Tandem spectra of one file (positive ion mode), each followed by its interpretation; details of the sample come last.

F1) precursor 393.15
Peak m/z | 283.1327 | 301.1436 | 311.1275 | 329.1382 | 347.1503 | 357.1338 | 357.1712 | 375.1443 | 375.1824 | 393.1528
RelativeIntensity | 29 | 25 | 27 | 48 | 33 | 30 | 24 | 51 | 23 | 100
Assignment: Likely calcium adduct ion: CaC15H31NO6S+. (p = 0.52). Elutes at 313 s.

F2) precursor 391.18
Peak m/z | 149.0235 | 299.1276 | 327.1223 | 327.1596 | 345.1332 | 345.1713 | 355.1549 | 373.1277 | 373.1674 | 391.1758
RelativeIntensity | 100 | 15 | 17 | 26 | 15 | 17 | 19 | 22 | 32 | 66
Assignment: No confident formula. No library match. Elutes at 313 s.

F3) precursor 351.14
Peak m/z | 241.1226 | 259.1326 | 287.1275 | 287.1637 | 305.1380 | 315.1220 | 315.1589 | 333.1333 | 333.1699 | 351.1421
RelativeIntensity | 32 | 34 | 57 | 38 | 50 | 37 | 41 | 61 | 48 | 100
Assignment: Likely calcium adduct ion: CaC18H28O2Cl+. (p = 0.57). Elutes at 319 s.

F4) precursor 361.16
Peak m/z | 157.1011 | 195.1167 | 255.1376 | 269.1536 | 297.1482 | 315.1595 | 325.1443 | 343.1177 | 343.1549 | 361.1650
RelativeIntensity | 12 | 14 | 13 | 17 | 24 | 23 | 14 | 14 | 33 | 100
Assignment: No confident formula. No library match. Elutes at 320 s.

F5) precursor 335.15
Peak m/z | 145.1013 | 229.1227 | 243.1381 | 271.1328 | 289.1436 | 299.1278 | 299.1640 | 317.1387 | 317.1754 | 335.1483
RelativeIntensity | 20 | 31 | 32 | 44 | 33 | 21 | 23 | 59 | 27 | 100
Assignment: No confident formula. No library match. Elutes at 321 s.

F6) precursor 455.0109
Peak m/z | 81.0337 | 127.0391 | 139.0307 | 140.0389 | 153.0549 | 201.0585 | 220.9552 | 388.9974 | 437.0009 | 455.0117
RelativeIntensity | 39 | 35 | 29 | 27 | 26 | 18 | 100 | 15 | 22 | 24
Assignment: Fragments with one fitting formula: 153.0549 C8H9O3+, 127.0391 C6H7O3+, 81.0337 C5H5O+. No confident formula. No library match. Elutes at 323 s.

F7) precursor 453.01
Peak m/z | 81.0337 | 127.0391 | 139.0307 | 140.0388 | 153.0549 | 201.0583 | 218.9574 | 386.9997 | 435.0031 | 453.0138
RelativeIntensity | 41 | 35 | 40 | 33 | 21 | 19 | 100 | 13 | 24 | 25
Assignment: Fragments with one fitting formula: 153.0549 C8H9O3+, 127.0391 C6H7O3+, 81.0337 C5H5O+. No confident formula. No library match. Elutes at 323 s.

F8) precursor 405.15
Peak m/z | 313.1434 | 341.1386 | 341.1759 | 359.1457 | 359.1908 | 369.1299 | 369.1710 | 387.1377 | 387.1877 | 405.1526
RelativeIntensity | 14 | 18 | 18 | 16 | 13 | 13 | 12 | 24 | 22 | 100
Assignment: Reads as metal adduct ion. (p = 0.74). Elutes at 325 s.

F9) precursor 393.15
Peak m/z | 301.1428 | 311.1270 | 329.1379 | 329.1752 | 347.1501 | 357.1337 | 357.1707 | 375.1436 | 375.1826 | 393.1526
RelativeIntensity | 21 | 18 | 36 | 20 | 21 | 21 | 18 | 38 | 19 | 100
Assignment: Likely calcium adduct ion: CaC15H31NO6S+. (p = 0.64). Elutes at 325 s.

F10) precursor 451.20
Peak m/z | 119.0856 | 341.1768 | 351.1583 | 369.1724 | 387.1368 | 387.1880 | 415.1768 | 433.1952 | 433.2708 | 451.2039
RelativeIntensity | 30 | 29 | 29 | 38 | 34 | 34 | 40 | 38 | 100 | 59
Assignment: Fragments with one fitting formula: 119.0856 C9H11+. No confident formula. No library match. Elutes at 330 s.

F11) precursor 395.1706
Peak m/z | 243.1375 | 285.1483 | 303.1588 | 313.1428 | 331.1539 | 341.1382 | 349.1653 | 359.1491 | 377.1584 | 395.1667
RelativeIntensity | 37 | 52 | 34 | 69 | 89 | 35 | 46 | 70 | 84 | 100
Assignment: No confident formula. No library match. Elutes at 330 s.

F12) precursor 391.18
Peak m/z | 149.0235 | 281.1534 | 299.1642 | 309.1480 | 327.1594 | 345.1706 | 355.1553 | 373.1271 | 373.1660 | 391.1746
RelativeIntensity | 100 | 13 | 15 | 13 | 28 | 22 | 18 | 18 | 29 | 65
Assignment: Likely calcium adduct ion: CaC17H34NO4Cl+. (p = 0.56). Elutes at 331 s.

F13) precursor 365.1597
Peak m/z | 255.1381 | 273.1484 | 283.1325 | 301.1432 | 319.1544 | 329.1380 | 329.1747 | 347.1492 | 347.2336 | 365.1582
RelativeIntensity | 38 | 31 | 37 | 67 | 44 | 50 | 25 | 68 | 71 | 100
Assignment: No confident formula. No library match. Elutes at 331 s.

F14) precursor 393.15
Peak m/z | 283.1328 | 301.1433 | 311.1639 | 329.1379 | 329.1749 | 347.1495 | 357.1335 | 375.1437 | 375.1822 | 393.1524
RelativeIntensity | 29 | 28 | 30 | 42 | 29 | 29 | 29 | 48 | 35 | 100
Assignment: Likely calcium adduct ion: CaC15H31NO6S+. (p = 0.52). Elutes at 332 s.

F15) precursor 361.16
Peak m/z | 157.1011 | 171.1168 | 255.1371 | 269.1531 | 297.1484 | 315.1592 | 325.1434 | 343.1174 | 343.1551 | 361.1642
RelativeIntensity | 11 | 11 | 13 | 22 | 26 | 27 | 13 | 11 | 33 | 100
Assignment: Fragments with one fitting formula: 171.1168 C13H15+. No confident formula. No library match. Elutes at 332 s.

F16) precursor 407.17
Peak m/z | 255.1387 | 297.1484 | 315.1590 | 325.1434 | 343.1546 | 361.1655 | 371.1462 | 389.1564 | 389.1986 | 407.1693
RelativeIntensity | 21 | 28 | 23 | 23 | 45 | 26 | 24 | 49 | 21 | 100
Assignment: No confident formula. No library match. Elutes at 334 s.

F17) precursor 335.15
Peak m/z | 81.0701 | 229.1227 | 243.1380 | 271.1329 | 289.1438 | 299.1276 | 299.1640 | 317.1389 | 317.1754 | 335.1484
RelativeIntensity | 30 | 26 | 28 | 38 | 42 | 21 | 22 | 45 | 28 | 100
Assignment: Fragments with one fitting formula: 81.0701 C6H9+. No confident formula. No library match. Elutes at 335 s.

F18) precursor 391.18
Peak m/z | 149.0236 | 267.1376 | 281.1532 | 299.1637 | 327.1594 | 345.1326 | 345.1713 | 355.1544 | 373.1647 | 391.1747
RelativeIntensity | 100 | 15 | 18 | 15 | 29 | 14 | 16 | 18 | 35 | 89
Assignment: Likely calcium adduct ion: CaC17H34NO4Cl+. (p = 0.56). Elutes at 337 s.

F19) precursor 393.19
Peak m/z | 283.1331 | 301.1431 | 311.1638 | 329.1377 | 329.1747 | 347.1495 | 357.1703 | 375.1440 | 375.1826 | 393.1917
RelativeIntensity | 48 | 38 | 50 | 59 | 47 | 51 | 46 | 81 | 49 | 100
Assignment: No confident formula. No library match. Elutes at 337 s.

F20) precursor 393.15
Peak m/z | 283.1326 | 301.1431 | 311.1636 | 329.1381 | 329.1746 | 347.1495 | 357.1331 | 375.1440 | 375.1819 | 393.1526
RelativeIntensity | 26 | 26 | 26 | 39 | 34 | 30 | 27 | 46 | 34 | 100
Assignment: Likely calcium adduct ion: CaC15H31NO6S+. (p = 0.52). Elutes at 338 s.

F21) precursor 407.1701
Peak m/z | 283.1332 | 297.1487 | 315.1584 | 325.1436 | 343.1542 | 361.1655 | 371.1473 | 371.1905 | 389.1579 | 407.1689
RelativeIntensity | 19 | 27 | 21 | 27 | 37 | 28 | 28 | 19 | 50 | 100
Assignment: No confident formula. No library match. Elutes at 340 s.

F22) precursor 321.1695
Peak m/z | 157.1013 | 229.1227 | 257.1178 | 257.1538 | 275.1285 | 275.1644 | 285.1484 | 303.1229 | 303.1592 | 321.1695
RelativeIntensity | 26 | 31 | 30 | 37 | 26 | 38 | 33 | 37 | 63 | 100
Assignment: No confident formula. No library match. Elutes at 340 s.

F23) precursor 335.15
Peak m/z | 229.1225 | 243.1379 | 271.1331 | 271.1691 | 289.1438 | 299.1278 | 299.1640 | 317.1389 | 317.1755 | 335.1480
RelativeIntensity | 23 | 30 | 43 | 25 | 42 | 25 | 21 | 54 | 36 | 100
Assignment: No confident formula. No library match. Elutes at 342 s.

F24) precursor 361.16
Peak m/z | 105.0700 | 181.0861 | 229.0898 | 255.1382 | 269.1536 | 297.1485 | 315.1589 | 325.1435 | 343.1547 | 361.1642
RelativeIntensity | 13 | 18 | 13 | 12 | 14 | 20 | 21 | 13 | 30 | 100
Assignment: Likely calcium adduct ion: CaC15H31NO4S+. (p = 0.52). Elutes at 344 s.

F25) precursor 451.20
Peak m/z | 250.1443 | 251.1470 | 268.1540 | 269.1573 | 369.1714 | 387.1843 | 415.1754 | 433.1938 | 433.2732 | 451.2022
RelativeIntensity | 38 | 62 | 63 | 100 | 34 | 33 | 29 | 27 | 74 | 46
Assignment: No confident formula. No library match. Elutes at 344 s.

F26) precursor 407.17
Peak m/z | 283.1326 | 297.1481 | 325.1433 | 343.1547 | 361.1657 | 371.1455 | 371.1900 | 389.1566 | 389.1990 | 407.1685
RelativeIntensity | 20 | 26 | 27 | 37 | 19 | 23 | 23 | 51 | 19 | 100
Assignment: No confident formula. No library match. Elutes at 347 s.

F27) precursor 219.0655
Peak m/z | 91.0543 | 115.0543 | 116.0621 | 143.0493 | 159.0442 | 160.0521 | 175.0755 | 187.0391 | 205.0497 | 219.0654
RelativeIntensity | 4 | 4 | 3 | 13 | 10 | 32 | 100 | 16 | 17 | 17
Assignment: No confident formula. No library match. Elutes at 349 s.

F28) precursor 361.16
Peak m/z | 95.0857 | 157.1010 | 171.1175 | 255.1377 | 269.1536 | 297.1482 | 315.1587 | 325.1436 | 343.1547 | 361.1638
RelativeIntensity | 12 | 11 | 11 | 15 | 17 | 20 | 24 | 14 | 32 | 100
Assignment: Fragments with one fitting formula: 171.1175 C13H15+, 95.0857 C7H11+. No confident formula. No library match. Elutes at 350 s.

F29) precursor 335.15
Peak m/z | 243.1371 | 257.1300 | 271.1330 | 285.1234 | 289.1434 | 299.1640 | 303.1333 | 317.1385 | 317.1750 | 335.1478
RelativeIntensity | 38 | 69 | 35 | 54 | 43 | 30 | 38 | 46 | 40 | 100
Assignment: No confident formula. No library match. Elutes at 350 s.

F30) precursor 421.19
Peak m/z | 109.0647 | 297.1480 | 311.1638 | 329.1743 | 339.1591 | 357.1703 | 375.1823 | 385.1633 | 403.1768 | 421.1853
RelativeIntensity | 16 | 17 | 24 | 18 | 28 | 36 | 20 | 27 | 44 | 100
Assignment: Fragments with one fitting formula: 109.0647 C7H9O+. No confident formula. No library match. Elutes at 352 s.

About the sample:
Source given for the study: environmental samples
MS platform: Q Exactive
Study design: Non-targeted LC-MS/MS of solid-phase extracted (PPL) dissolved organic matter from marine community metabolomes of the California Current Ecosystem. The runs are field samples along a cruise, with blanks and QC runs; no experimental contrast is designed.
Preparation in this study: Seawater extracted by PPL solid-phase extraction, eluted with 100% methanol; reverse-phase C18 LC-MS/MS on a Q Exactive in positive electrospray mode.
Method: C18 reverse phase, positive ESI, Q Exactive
Material: seawater dissolved organic matter
Extract: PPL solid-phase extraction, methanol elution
Latitude and longitude as deposited: 34.85 N, 121.49 W
Project: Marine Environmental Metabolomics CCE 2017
